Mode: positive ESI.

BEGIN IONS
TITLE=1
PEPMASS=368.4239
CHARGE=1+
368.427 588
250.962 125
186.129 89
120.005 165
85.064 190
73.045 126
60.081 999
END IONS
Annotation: Ion formula C25H54N+; adduct and structure open. Class: Organonitrogen compounds. A better scan would help confirm this. Estimated probability 0.93. Retention 7.3 min.
Peak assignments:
  368.427 C25H54N+ precursor
  60.081 C3H10N+
Chance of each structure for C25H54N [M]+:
  docosyl(trimethyl)azanium, CCCCCCCCCCCCCCCCCCCCCC[N+](C)(C)C 0.30
  methyltrioctylammonium, CCCCCCCC[N+](C)(CCCCCCCC)CCCCCCCC 0.05
  none of these 0.65

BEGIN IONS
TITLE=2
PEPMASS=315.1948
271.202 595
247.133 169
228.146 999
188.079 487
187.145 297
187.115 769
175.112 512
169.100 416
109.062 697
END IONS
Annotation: Neutral losses: C5H8 to 247.133. Fragments with one fitting formula: 169.100 C13H13+. Formula: undetermined. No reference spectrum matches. Retention 7.3 min.

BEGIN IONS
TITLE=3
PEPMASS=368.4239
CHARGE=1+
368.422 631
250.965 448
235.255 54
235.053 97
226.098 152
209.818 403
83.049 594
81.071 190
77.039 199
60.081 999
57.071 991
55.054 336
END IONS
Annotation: Ion formula probably C25H54N+. A better scan would help confirm this. Retention 7.5 min.

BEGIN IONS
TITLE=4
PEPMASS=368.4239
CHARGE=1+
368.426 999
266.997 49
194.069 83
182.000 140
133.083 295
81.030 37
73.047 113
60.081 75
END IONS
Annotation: Ion formula probably C25H54N+. A better scan would help confirm this. Retention 7.5 min.

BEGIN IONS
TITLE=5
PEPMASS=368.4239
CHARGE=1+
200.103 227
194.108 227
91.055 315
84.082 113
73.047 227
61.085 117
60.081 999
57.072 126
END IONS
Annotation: Ion formula C25H54N+; adduct and structure open. A better scan would help confirm this. Retention 7.5 min.

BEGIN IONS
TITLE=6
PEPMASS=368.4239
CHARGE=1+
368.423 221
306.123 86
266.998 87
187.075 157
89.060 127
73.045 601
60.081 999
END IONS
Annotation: Ion formula C25H54N+; adduct and structure open. Class: Organonitrogen compounds. A better scan would help confirm this. Estimated probability 0.96. Retention 7.4 min.
Peak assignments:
  368.423 C25H54N+ precursor
  60.081 C3H10N+
Chance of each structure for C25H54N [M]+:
  docosyl(trimethyl)azanium, CCCCCCCCCCCCCCCCCCCCCC[N+](C)(C)C 0.30
  methyltrioctylammonium, CCCCCCCC[N+](C)(CCCCCCCC)CCCCCCCC 0.05
  none of these 0.65

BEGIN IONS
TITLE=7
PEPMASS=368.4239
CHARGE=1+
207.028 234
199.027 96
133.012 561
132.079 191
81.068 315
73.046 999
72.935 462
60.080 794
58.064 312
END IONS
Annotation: Ion formula C25H54N+; adduct and structure open. A better scan would help confirm this. Some main peaks are unassigned, so the spectrum may be mixed. Retention 7.3 min.

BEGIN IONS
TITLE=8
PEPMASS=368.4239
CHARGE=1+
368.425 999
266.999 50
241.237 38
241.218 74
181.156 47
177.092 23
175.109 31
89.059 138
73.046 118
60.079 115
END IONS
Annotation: Ion formula C25H54N+; adduct and structure open. A better scan would help confirm this. Retention 7.4 min.

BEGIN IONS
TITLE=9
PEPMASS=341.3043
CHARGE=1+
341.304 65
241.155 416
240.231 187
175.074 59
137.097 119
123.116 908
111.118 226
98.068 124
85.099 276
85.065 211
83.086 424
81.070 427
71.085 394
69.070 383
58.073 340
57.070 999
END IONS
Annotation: Ion formula C21H41O3+; adduct and structure open. Estimated probability 0.99. Retention 7.4 min.
Peak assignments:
  341.304 C21H41O3+ precursor
  137.097 C9H13O+
  123.116 C9H15+
  85.065 C5H9O+
  83.086 C6H11+
  81.070 C6H9+
  71.085 C5H11+
  69.070 C5H9+
  57.070 C4H9+

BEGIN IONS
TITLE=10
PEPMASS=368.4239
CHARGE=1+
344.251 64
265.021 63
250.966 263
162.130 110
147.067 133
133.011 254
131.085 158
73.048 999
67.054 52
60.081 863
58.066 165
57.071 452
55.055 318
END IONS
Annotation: Ion formula probably C25H54N+. Retention 7.3 min.

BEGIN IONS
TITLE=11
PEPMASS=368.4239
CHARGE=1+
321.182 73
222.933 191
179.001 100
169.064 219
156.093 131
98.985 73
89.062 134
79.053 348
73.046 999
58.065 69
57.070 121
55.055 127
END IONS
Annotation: Ion formula C25H54N+; adduct and structure open. A better scan would help confirm this. Some main peaks are unassigned, so the spectrum may be mixed. Retention 7.4 min.

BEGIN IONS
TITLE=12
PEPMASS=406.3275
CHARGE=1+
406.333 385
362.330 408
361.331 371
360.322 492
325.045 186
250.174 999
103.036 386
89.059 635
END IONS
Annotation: Neutral losses: CH2O2 to 360.322. Fragments with one fitting formula: 89.059 C4H9O2+. Possible markers: 89.059 (polyethylene glycol unit). Formula: undetermined. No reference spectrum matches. Retention 7.4 min.

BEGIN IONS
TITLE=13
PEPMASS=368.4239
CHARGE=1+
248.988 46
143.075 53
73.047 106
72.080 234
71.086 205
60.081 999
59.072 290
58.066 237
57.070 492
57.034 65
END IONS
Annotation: C25H54N+; most likely C25H54N as [M]+. No structure assigned. Class: Organonitrogen compounds. Estimated probability 0.71. Retention 7.4 min.
Peak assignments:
  72.080 C4H10N+
  71.086 C5H11+
  60.081 C3H10N+
  58.066 C3H8N+
  57.070 C4H9+
Chance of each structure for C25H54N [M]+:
  docosyl(trimethyl)azanium, CCCCCCCCCCCCCCCCCCCCCC[N+](C)(C)C 0.43
  none of these 0.57

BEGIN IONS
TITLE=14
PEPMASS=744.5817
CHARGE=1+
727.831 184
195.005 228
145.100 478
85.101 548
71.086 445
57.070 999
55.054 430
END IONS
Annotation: C38H82NO12+; most likely C38H78O12 as [M+NH4]+. No structure assigned. Class: Organooxygen compounds. A better scan would help confirm this. Estimated probability 0.83. Retention 7.4 min.
Peak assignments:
  85.101 C6H13+
  71.086 C5H11+
  57.070 C4H9+
  55.054 C4H7+
Chance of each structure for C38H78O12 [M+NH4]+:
  CCCCCCCCCCCCOCCOCCOCCOCCOCCOCCOCCOCCOCCOCCOCCOCCCC 0.39
  CCCCCCCCCCCCCCCCOCCOCCOCCOCCOCCOCCOCCOCCOCCOCCOCCO 0.12
  none of these 0.49

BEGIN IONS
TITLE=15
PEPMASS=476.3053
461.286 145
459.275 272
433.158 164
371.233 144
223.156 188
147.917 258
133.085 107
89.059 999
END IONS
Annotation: Likely decaethylene glycol, OCCOCCOCCOCCOCCOCCOCCOCCOCCOCCO (C20H42O11, [M+NH4]+). Estimated probability 0.83. Retention 7.3 min.
Peak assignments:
  223.156 C13H21NO2+•
  133.085 C6H13O3+ (piece *CCOCCOCCO)
  89.059 C4H9O2+ (piece *CCOCCO)
Chance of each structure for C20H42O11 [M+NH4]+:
  decaethylene glycol, OCCOCCOCCOCCOCCOCCOCCOCCOCCOCCO 0.83
  none of these 0.17

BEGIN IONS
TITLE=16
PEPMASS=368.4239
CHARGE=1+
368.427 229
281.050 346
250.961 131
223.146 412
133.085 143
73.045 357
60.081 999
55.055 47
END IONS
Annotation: Ion formula C25H54N+; adduct and structure open. A better scan would help confirm this. Some main peaks are unassigned, so the spectrum may be mixed. Retention 7.4 min.

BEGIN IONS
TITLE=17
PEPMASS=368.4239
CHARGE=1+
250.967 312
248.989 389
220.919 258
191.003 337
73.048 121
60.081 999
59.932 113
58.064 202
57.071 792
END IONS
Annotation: Ion formula probably C25H54N+. Estimated probability 0.58. Retention 7.5 min.
Peak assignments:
  60.081 C3H10N+
  58.064 C3H8N+
  57.071 C4H9+
Chance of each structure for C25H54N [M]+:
  methyltrioctylammonium, CCCCCCCC[N+](C)(CCCCCCCC)CCCCCCCC 0.27
  none of these 0.73

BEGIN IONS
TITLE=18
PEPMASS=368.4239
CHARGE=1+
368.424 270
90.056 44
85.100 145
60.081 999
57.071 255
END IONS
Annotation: Ion formula probably C25H54N+. Class: Organonitrogen compounds. Estimated probability 0.77. Retention 7.5 min.
Peak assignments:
  368.424 C25H54N+ precursor
  85.100 C6H13+
  60.081 C3H10N+
  57.071 C4H9+
Chance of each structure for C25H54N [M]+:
  docosyl(trimethyl)azanium, CCCCCCCCCCCCCCCCCCCCCC[N+](C)(C)C 0.18
  methyltrioctylammonium, CCCCCCCC[N+](C)(CCCCCCCC)CCCCCCCC 0.04
  none of these 0.78

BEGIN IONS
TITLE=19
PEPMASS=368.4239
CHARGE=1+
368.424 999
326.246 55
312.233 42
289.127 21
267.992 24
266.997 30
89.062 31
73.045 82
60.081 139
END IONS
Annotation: Ion formula C25H54N+; adduct and structure open. A better scan would help confirm this. Retention 7.4 min.

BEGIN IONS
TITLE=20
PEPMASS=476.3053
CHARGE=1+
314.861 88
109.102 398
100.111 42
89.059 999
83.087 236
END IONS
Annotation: Tentatively decaethylene glycol, OCCOCCOCCOCCOCCOCCOCCOCCOCCOCCO (C20H42O11, [M+NH4]+). Estimated probability 0.65. Retention 7.4 min.
Peak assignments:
  109.102 C8H13+
  89.059 C4H9O2+
Chance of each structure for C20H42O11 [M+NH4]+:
  decaethylene glycol, OCCOCCOCCOCCOCCOCCOCCOCCOCCOCCO 0.65
  none of these 0.35

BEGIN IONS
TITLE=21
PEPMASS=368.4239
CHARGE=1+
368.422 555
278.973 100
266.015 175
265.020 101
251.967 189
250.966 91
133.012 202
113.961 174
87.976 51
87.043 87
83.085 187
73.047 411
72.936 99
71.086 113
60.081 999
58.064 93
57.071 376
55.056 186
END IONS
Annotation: Fragments with one fitting formula: 83.085 C6H11+, 71.086 C5H11+, 60.081 C3H10N+, 58.064 C3H8N+. Formula: undetermined. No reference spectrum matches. Retention 7.3 min.

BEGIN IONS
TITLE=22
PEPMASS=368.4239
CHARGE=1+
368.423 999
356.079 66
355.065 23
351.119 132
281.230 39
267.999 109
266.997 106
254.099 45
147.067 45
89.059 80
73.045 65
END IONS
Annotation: Ion formula probably C25H54N+. A better scan would help confirm this. Retention 7.3 min.

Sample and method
MS platform: 6545 Q-TOF LC/MS
Method: Agilent 6545 Q-TOF LC/MS
Run type: blank
Title: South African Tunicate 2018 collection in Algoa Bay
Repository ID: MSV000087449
